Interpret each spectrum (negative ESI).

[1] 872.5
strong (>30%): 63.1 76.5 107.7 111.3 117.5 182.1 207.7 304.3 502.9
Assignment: Composition C43H70NO17-; not identified further. This scan alone may not settle the call.

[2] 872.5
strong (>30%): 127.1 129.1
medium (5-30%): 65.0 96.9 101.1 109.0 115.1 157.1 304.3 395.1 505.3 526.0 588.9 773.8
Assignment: Tentatively josamycin, COC1C(OC(C)=O)CC(=O)OC(C)CC=CC=CC(O)C(C)CC(CC=O)C1OC1OC(C)C(OC2CC(C)(O)C(OC(=O)CC(C)C)C(C)O2)C(N(C)C)C1O (C42H69NO15, [M+HCOO]-).

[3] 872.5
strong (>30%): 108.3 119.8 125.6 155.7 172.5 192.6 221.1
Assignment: Composition C43H70NO17-; not identified further. This scan alone may not settle the call.

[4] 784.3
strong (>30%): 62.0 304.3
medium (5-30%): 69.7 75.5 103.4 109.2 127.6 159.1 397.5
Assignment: Best ion formula, uncertain: C43H50N3O11-. This scan alone may not settle the call.

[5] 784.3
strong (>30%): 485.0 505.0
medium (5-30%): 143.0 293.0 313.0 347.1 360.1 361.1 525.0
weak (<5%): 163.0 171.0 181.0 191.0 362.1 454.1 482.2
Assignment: Composition C43H50N3O11-; not identified further.

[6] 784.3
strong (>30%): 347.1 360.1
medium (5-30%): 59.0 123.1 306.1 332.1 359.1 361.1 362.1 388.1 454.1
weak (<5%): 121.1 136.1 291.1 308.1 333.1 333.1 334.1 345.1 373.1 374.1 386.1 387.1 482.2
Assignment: Tentatively Rifaximin, COC1C=COC2(C)Oc3c(C)c(O)c4c(O)c(c5c(nc6cc(C)ccn65)c4c3C2=O)NC(=O)C(C)=CC=CC(C)C(O)C(C)C(O)C(C)C(OC(C)=O)C1C (C43H51N3O11, [M-H]-). Likely class: Macrolactams.
Possible structures for C43H51N3O11 [M-H]- (probability): Rifaximin, COC1C=COC2(C)Oc3c(C)c(O)c4c(O)c(c5c(nc6cc(C)ccn65)c4c3C2=O)NC(=O)C(C)=CC=CC(C)C(O)C(C)C(O)C(C)C(OC(C)=O)C1C 0.57; COC1C=COC2(C)Oc3c(C)c(O)c4c(O)c(c5c(nc6cc(C)ccn65)c4c3C2=O)NC(=O)C(C)=CC=CC(C)C(O)C(C)C(O)C2CC2(OC(C)O)C1C 0.06; COC1C=COC2(C)Oc3c(C)c(O)c4c(O)c(c5c(nc6c(C)cccn65)c4c3C2=O)NC(=O)C(C)=CC=CC(C)C(O)C(C)C(O)C(C)C(OC(C)=O)C1C 0.05; CC(=O)OC1C(C)C(CO)C=COC2(C)Oc3c(C)c(O)c4c(O)c(c5c(nc6cc(C)ccn65)c4c3C2=O)NC(=O)C(C)=CC=CC(C)C(O)C(C)C(O)C1C 0.05; other 0.27

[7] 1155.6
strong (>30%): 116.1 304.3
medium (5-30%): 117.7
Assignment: C55H91N6O20-; most likely C54H90N6O18 as [M+HCOO]-. No structure assigned. This scan alone may not settle the call.
Possible structures for C54H90N6O18 [M+HCOO]- (probability): valinomycin, CC1OC(=O)C(C(C)C)N=C(O)C(C(C)C)OC(=O)C(C(C)C)N=C(O)C(C)OC(=O)C(C(C)C)N=C(O)C(C(C)C)OC(=O)C(C(C)C)N=C(O)C(C)OC(=O)C(C(C)C)N=C(O)C(C(C)C)OC(=O)C(C(C)C)N=C1O 0.21; CC1OC(=O)C(C(C)C)NC(=O)C(C(C)C)NC(=O)C(C(C)C)OC(=O)C(C)OC(=O)C(C(C)C)NC(=O)C(C(C)C)OC(=O)C(C(C)C)NC(=O)C(C)OC(=O)C(C(C)C)NC(=O)C(C(C)C)OC(=O)C(C(C)C)NC1=O 0.06; other 0.73
